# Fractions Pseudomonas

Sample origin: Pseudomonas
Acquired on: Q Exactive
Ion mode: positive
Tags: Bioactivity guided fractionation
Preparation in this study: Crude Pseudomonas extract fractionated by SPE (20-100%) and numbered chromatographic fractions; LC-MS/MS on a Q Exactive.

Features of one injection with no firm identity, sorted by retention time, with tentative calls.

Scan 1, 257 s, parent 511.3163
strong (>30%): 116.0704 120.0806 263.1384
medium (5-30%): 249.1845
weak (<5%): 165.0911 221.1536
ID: Formula candidates: C30H43N2O5+ 0.61. Assuming C30H43N2O5+: fragment formulas: 263.1384 C14H19N2O3+, 249.1845 C16H25O2+, 221.1536 C14H21O2+, 120.0806 C8H10N+, 116.0704 C5H10NO2+. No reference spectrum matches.

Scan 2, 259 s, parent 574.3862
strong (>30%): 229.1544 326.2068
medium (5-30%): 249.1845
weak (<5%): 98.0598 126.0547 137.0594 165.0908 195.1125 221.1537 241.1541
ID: Formula candidates: C32H52N3O6+ 0.13. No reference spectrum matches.

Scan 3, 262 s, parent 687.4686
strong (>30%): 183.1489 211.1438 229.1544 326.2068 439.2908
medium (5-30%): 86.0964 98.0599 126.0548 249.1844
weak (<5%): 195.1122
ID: Fragments with one fitting formula: 98.0599 C5H8NO+, 86.0964 C5H12N+. Formula candidates: C38H63N4O7+ 0.11. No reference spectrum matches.

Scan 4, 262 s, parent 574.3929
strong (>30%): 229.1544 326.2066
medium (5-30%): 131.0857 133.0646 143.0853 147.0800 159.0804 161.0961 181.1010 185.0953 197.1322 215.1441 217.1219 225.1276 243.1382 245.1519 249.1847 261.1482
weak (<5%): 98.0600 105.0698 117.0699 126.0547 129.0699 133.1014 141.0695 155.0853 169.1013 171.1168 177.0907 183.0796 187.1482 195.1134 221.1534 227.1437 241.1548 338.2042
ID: Fragments with one fitting formula: 143.0853 C11H11+, 131.0857 C10H11+. Formula: undetermined. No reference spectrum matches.

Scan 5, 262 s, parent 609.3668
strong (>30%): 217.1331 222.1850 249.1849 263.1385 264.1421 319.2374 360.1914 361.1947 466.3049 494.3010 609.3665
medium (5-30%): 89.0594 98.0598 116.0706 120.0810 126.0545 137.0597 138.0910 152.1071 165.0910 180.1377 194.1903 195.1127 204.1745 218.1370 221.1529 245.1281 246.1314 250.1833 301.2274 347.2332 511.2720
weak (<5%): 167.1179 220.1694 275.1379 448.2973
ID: Fragments with one fitting formula: 152.1071 C9H14NO+, 120.0810 C8H10N+, 116.0706 C5H10NO2+, 89.0594 C4H9O2+. Formula: undetermined. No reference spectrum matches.

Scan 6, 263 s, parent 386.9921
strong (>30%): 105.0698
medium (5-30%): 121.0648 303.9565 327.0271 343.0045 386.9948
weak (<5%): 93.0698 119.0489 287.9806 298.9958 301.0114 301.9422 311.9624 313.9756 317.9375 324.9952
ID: Fragments with one fitting formula: 121.0648 C8H9O+, 105.0698 C8H9+. Formula: undetermined. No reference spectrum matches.

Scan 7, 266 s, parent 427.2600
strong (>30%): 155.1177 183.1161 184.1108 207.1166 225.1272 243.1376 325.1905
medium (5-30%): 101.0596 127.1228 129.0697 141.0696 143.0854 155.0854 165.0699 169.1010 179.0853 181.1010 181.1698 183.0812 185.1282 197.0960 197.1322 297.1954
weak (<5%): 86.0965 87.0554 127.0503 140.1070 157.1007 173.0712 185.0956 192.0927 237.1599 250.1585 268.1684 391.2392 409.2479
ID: Ion formula probably C25H35N2O4+.
Peak formulas, by exact mass: 409.2479 C25H33N2O3+ | 391.2392 C25H31N2O2+ | 325.1905 C20H25N2O2+ | 297.1954 C19H25N2O+ | 243.1376 C16H19O2+ | 225.1272 C16H17O+ | 207.1166 C16H15+ | 197.1322 C15H17+ | 197.0960 C14H13O+ | 185.1282 C9H17N2O2+ | 183.1161 C14H15+ | 183.0812 C13H11O+ | 181.1698 C11H21N2+ | 181.1010 C14H13+ | 179.0853 C14H11+ | 173.0712 C10H9N2O+ | 169.1010 C13H13+ | 165.0699 C13H9+ | 155.1177 C8H15N2O+ | 155.0854 C12H11+ | 143.0854 C11H11+ | 141.0696 C11H9+ | 129.0697 C10H9+ | 127.1228 C7H15N2+ | 101.0596 C5H9O2+ | 86.0965 C5H12N+

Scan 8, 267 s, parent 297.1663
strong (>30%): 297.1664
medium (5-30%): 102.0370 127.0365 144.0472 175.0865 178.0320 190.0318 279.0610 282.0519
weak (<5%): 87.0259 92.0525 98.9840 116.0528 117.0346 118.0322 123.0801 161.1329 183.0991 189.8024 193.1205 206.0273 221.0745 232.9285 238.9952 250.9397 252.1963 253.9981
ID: The ion is C14H26NaO5+. This ion alone may not settle the call.

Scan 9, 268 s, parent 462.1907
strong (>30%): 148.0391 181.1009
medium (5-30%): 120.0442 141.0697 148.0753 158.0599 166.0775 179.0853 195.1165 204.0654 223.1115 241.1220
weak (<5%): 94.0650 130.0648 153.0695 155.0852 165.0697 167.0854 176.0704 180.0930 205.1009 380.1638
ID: Ion formula probably C27H28NO6+.
Peak formulas, by exact mass: 241.1220 C16H17O2+ | 223.1115 C16H15O+ | 205.1009 C16H13+ | 204.0654 C11H10NO3+ | 195.1165 C15H15+ | 181.1009 C14H13+ | 179.0853 C14H11+ | 176.0704 C10H10NO2+ | 158.0599 C10H8NO+ | 155.0852 C12H11+ | 148.0753 C9H10NO+ | 148.0391 C8H6NO2+ | 141.0697 C11H9+ | 120.0442 C7H6NO+ | 94.0650 C6H8N+

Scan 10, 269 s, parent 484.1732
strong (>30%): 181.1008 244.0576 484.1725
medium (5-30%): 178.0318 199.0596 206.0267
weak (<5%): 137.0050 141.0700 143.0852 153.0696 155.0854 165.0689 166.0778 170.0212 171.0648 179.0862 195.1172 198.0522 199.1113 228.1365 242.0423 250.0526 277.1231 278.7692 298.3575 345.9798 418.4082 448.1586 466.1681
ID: Likely formula C27H27NO6 ([M+Na]+, ion C27H27NNaO6+). This ion alone may not settle the call.
Peak formulas, by exact mass: 484.1725 precursor | 244.0576 C11H11NNaO4+ | 242.0423 C11H9NNaO4+ | 199.0596 C9H11O5+ | 195.1172 C15H15+ | 181.1008 C14H13+ | 178.0318 C3H9NNaO6+ | 171.0648 C8H11O4+ | 165.0689 C13H9+ | 155.0854 C12H11+ | 141.0700 C11H9+

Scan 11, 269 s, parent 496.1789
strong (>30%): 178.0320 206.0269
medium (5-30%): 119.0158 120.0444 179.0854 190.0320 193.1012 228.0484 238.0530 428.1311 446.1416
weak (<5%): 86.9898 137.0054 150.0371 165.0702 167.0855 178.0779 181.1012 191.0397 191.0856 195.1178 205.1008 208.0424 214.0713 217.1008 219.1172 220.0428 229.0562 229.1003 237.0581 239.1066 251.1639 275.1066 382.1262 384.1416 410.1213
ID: Formula candidates: C27H30NO6S+ 0.33; C21H31NNaO11+ 0.18. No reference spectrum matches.

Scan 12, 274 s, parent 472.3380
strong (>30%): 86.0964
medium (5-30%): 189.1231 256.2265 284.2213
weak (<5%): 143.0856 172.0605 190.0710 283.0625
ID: Fragments with one fitting formula: 86.0964 C5H12N+. Formula candidates: C24H46N3O6+ 0.30. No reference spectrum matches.

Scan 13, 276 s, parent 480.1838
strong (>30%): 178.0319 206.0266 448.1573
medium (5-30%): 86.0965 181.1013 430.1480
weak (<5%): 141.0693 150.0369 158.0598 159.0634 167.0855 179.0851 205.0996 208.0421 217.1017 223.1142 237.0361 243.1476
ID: Likely formula C27H29NO5S ([M+H]+, ion C27H30NO5S+).
Peak formulas, by exact mass: 448.1573 C26H26NO4S+ | 430.1480 C26H24NO3S+ | 206.0266 C10H8NO2S+ | 181.1013 C14H13+ | 178.0319 C9H8NOS+ | 158.0598 C10H8NO+ | 86.0965 C5H12N+

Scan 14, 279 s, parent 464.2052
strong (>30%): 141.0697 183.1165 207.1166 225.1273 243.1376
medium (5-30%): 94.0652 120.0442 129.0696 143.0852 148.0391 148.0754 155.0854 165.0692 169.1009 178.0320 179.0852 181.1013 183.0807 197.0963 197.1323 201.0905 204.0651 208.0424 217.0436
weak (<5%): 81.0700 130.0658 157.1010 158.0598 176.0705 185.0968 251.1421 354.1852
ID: Ion formula probably C27H30NO6+.
Peak formulas, by exact mass: 243.1376 C16H19O2+ | 225.1273 C16H17O+ | 207.1166 C16H15+ | 204.0651 C11H10NO3+ | 201.0905 C13H13O2+ | 197.1323 C15H17+ | 197.0963 C14H13O+ | 183.1165 C14H15+ | 183.0807 C13H11O+ | 181.1013 C14H13+ | 179.0852 C14H11+ | 169.1009 C13H13+ | 165.0692 C13H9+ | 158.0598 C10H8NO+ | 155.0854 C12H11+ | 148.0754 C9H10NO+ | 148.0391 C8H6NO2+ | 143.0852 C11H11+ | 141.0697 C11H9+ | 129.0696 C10H9+ | 120.0442 C7H6NO+ | 94.0652 C6H8N+ | 81.0700 C6H9+

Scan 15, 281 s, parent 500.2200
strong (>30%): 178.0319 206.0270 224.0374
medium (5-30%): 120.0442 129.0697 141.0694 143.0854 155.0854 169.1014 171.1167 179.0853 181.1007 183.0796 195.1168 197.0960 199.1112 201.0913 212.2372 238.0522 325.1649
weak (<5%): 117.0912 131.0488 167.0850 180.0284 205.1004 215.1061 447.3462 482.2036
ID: Fragments with one fitting formula: 171.1167 C13H15+, 169.1014 C13H13+, 155.0854 C12H11+, 143.0854 C11H11+, 141.0694 C11H9+, 129.0697 C10H9+. Formula: undetermined. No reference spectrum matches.

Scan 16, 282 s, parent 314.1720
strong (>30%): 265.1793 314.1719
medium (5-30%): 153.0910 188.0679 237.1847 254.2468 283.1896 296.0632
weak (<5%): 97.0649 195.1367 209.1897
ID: Ion formula probably C17H25NNaO3+. This ion alone may not settle the call.
Peak formulas, by exact mass: 314.1719 precursor | 265.1793 C16H25O3+ | 237.1847 C15H25O2+ | 188.0679 C9H11NNaO2+ | 153.0910 C9H13O2+
